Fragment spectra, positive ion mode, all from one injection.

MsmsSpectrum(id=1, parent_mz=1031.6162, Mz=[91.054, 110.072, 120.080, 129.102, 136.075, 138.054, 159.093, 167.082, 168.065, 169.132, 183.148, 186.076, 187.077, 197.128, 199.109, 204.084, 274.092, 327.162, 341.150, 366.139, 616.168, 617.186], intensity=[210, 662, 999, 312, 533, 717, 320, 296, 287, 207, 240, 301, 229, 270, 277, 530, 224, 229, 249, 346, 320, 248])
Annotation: Small ions: 120.080 C8H10N+, 91.054 C7H7+. Eluted at 7.8 min.

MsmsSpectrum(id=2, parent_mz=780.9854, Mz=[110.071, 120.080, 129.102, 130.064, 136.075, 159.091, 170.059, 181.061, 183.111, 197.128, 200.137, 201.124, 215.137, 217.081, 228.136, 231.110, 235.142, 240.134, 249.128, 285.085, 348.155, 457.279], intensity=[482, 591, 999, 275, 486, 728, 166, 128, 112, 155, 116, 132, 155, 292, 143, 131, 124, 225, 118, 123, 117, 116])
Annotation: Small ions: 120.080 C8H10N+. Eluted at 7.9 min.

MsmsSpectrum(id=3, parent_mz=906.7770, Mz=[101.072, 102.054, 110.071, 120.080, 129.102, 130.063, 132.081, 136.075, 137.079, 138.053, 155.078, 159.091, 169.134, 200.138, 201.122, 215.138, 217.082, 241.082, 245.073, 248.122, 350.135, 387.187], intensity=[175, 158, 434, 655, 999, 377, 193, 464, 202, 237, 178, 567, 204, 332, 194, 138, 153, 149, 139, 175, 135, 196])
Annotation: Small ions: 132.081 C9H10N+, 120.080 C8H10N+, 102.054 C4H8NO2+, 101.072 C4H9N2O+. Eluted at 7.9 min.

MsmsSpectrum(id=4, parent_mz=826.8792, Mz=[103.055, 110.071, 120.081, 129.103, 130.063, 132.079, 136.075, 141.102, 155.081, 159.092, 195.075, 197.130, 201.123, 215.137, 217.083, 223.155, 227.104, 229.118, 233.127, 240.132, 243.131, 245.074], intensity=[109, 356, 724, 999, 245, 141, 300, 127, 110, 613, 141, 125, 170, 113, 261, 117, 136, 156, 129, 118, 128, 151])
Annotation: Small ions: 120.081 C8H10N+, 103.055 C8H7+. Eluted at 7.9 min.

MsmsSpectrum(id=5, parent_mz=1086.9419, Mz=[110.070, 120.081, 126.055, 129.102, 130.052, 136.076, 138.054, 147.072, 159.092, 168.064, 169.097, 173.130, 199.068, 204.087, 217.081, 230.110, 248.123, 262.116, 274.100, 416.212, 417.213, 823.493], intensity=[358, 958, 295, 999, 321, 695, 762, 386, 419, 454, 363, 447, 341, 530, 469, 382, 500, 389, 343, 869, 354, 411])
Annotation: Ion formula probably C71H124NO6+. Eluted at 7.9 min.

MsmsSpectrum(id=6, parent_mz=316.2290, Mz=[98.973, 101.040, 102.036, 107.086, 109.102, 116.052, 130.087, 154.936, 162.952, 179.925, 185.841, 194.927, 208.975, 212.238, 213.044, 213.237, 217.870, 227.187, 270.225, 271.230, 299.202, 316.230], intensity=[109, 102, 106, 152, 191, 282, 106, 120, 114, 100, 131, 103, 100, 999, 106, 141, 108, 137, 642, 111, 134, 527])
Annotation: Ranked ion formulas (unconfirmed): C17H34NO2S+ (59% of fragment height). Losses from the precursor: NH3 to 299.202, CH2O2 to 270.225. Small ions: 109.102 C8H13+, 107.086 C8H11+. Eluted at 8.6 min.

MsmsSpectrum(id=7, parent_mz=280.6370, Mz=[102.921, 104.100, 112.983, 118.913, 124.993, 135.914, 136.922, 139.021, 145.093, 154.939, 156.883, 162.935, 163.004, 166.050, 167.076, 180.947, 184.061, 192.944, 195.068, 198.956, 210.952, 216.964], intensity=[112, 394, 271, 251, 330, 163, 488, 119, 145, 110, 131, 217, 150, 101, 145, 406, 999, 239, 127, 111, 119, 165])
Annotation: Likely inorganic or metal-containing ion. Eluted at 9.0 min.

MsmsSpectrum(id=8, parent_mz=522.3504, Mz=[95.034, 98.981, 104.107, 125.001, 135.119, 155.010, 166.061, 167.035, 173.019, 178.883, 184.072, 229.929, 263.150, 339.287, 340.295, 352.279, 390.805, 391.080, 439.717, 450.130, 504.351, 522.352], intensity=[98, 118, 418, 148, 172, 166, 101, 98, 100, 98, 963, 175, 97, 999, 100, 121, 102, 108, 105, 98, 102, 135], assignment=["C2H7O4+", "", "C5H14NO+", "C2H6O4P+", "", "C3H8O5P+", "C5H13NO3P+", "", "", "", "C5H15NO4P+", "", "", "C21H39O3+ loss of C5H14NO4P", "", "", "", "", "", "", "", "C26H53NO7P+ precursor"])
Annotation: Ion formula probably C26H53NO7P+. Eluted at 9.2 min.

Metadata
Sample origin: Homo sapiens
Instrument: maXis
Preparation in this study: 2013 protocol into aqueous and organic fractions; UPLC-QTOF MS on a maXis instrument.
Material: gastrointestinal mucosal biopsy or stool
Method: aqueous extract, maXis
Study: Human dataset
Repository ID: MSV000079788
